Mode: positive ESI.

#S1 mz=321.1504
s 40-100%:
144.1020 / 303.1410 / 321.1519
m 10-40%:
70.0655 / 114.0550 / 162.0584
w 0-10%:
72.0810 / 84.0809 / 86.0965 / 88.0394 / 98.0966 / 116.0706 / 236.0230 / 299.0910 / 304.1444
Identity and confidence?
Losses from the precursor: H2O to 303.1410. Fragments with one fitting formula: 114.0550 C5H8NO2+, 86.0965 C5H12N+, 70.0655 C4H8N+. Elutes at 1.7 min.

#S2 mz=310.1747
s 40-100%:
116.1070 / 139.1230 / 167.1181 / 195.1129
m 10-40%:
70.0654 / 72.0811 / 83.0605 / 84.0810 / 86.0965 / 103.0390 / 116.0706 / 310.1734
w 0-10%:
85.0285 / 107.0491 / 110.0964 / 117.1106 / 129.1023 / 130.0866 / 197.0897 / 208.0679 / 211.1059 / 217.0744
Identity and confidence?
Candidate ion formulas, none certain: C15H24N3O4+ 0.68. Top candidate: [M+H]+ of C15H23N3O4. Assuming C15H24N3O4+: fragment formulas: 195.1129 C10H15N2O2+, 167.1181 C9H15N2O+, 139.1230 C8H15N2+, 130.0866 C6H12NO2+, 129.1023 C6H13N2O+, 116.1070 C6H14NO+, 116.0706 C5H10NO2+, 110.0964 C7H12N+, 107.0491 C7H7O+, 103.0390 C4H7O3+, 86.0965 C5H12N+, 85.0285 C4H5O2+, 84.0810 C5H10N+, 83.0605 C4H7N2+, 72.0811 C4H10N+, 70.0654 C4H8N+. Elutes at 1.7 min.

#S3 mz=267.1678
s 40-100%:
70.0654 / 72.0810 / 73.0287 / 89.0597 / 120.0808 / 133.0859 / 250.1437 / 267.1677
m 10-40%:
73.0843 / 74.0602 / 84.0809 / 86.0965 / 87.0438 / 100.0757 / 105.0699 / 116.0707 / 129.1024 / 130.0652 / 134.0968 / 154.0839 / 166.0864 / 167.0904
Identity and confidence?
[M+Na]+ of C12H24N2O3; a weak lead is Leucylleucine, CC(C)CC(N)C(=O)NC(CC(C)C)C(=O)O or something close to it. A better scan would help confirm this. Estimated probability 0.55. Elutes at 1.8 min.
Candidates for C12H24N2O3 [M+Na]+, with the chance of each: Isoleucylisoleucine, CCC(C)C(N)C(=O)NC(C(=O)O)C(C)CC: 5%; H-Ile-Leu-OH, CCC(C)C(N)C(=O)NC(CC(C)C)C(=O)O: 3%; Leucylleucine, CC(C)CC(N)C(=O)NC(CC(C)C)C(=O)O: 3%; something else: 89%
Annotated peaks: 267.1677 precursor; 166.0864 C9H12NO2+; 154.0839 C6H13NNaO2+; 134.0968 C9H12N+; 130.0652 C9H8N+; 129.1024 C6H13N2O+; 120.0808 C8H10N+; 116.0707 C5H10NO2+; 105.0699 C8H9+; 100.0757 C5H10NO+; 87.0438 C4H7O2+; 86.0965 C5H12N+; 84.0809 C5H10N+; 74.0602 C3H8NO+; 73.0287 C3H5O2+; 72.0810 C4H10N+; 70.0654 C4H8N+

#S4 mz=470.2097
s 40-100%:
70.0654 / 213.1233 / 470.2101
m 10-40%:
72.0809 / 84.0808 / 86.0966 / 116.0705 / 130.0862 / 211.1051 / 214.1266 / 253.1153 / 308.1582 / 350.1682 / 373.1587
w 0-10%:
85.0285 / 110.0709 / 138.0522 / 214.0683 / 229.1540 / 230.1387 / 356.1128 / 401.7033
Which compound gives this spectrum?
Best ion formula, uncertain: C19H33N3NaO9+. Another ion of the same compound would help confirm this. Estimated probability 0.58. Elutes at 1.7 min.
Annotated peaks: 470.2101 precursor; 373.1587 C14H26N2NaO8+ (loss of C5H7NO); 350.1682 C15H25N3NaO5+; 308.1582 C13H23N3NaO4+; 253.1153 C10H18N2NaO4+; 230.1387 C11H20NO4+; 229.1540 C11H21N2O3+; 214.0683 C7H13NNaO5+; 213.1233 C10H17N2O3+; 211.1051 C8H16N2NaO3+; 138.0522 C5H9NNaO2+; 130.0862 C6H12NO2+; 116.0705 C5H10NO2+; 110.0709 C5H8N3+; 86.0966 C5H12N+; 85.0285 C4H5O2+; 84.0808 C5H10N+; 72.0809 C4H10N+; 70.0654 C4H8N+

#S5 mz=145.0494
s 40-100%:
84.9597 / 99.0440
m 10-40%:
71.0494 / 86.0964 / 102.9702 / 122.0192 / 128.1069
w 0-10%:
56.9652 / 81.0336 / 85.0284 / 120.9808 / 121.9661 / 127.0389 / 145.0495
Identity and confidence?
Losses from the precursor: CH2O2 to 99.0440, C2H2O3 to 71.0494. Fragments with one fitting formula: 127.0389 C6H7O3+, 99.0440 C5H7O2+, 85.0284 C4H5O2+, 81.0336 C5H5O+, 71.0494 C4H7O+. Elutes at 1.8 min.

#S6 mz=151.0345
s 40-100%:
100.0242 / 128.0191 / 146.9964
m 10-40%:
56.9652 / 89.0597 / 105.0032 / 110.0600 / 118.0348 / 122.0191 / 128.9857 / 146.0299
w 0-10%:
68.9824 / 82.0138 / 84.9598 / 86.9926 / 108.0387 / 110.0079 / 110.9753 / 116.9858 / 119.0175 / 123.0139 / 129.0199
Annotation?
Probably not a sample metabolite as such: magnesium adduct ion, MgC5H7N2O2+. A better scan would help confirm this. Estimated probability 0.67. Elutes at 1.8 min.

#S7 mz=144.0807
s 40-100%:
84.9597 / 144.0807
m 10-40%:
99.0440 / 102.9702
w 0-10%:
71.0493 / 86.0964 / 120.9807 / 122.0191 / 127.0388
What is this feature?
Best ion formula, uncertain: C10H10N+. Some main peaks are unassigned, so the spectrum may be mixed. Elutes at 1.7 min.

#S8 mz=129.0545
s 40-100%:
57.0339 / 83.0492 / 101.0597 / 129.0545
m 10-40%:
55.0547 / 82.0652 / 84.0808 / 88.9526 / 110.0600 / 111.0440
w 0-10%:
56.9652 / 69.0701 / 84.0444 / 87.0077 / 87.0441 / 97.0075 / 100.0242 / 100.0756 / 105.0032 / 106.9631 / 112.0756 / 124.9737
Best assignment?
Losses from the precursor: H2O to 111.0440, CO to 101.0597, CH2O2 to 83.0492, C2H2O3 to 55.0547. Fragments with one fitting formula: 111.0440 C6H7O2+, 101.0597 C5H9O2+, 87.0441 C4H7O2+, 87.0077 C3H3O3+, 84.0444 C4H6NO+, 83.0492 C5H7O+, 69.0701 C5H9+, 57.0339 C3H5O+, 55.0547 C4H7+. Elutes at 1.8 min.

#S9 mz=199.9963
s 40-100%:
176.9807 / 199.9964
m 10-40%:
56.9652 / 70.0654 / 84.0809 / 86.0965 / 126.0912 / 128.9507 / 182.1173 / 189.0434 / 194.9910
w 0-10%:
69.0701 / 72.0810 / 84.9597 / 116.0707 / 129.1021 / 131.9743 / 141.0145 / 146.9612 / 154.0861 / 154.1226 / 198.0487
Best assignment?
Reads as inorganic or metal-containing ion. Estimated probability 0.80. Elutes at 1.7 min.

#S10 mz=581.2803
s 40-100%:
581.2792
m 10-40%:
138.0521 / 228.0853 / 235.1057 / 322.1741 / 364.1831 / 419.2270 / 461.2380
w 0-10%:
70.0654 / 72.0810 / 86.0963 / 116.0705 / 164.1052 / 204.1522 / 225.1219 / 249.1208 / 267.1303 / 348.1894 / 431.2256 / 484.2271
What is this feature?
C25H42N4NaO10+; most likely C25H42N4O10 as [M+Na]+. No structure assigned. Estimated probability 0.77. Elutes at 1.7 min.
Annotated peaks: 581.2792 precursor; 364.1831 C16H27N3NaO5+; 348.1894 C16H27N3NaO4+; 322.1741 C14H25N3NaO4+; 267.1303 C8H19N4O6+; 249.1208 C11H18N2NaO3+; 235.1057 C10H16N2NaO3+; 228.0853 C8H12N4O4+•; 164.1052 C8H15NNaO+; 138.0521 C5H9NNaO2+; 116.0705 C5H10NO2+; 86.0963 C5H12N+; 72.0810 C4H10N+; 70.0654 C4H8N+

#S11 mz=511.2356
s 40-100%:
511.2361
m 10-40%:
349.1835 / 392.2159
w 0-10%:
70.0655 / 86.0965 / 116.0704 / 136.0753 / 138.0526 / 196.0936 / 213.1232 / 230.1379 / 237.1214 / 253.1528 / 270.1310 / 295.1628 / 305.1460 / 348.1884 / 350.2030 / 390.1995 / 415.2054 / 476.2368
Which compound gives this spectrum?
C20H40NaO13+; most likely C20H40O13 as [M+Na]+. No structure assigned. Class: Organooxygen compounds. Another ion of the same compound would help confirm this. Estimated probability 0.85. Elutes at 1.7 min.
Annotated peaks: 511.2361 precursor; 349.1835 C14H30NaO8+

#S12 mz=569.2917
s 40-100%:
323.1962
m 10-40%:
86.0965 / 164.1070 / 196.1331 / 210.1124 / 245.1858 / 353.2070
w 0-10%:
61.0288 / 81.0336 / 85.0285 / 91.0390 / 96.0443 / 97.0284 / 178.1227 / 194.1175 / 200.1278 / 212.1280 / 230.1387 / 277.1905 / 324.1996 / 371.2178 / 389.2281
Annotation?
Losses from the precursor: C12H20O10 to 245.1858. Fragments with one fitting formula: 164.1070 C10H14NO+, 96.0443 C5H6NO+, 86.0965 C5H12N+. Often a marker: 86.0965 (leucine or isoleucine immonium); isomers are possible. Elutes at 1.7 min.

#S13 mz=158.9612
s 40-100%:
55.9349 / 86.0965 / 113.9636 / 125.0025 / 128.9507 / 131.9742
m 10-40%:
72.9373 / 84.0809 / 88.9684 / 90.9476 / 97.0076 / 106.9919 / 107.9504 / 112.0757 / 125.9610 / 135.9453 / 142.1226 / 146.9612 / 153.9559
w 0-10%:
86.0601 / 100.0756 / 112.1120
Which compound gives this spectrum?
Reads as inorganic or metal-containing ion. Estimated probability 0.80. Elutes at 1.8 min.

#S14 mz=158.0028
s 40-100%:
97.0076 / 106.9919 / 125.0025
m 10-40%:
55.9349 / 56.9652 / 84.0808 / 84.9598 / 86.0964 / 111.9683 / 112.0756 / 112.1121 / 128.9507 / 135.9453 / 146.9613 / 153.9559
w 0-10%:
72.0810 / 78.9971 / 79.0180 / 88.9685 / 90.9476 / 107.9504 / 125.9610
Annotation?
Fragments with one fitting formula: 79.0180 C5H3O+. Elutes at 1.7 min.

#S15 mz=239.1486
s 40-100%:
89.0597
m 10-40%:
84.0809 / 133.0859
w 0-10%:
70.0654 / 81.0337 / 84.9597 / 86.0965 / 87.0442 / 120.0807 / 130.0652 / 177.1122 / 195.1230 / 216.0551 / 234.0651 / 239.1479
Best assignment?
Fragments with one fitting formula: 89.0597 C4H9O2+, 84.0809 C5H10N+, 70.0654 C4H8N+. Often a marker: 89.0597 (polyethylene glycol unit); isomers are possible. Elutes at 1.7 min.

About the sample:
Source: Homo sapiens
Instrument: Q Exactive
Study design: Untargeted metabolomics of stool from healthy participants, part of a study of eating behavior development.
Material: stool
Extract: ethanol-water (9:1)
Clinical group: healthy
Method: C18 RP-UHPLC, Q Exactive, positive mode
Title: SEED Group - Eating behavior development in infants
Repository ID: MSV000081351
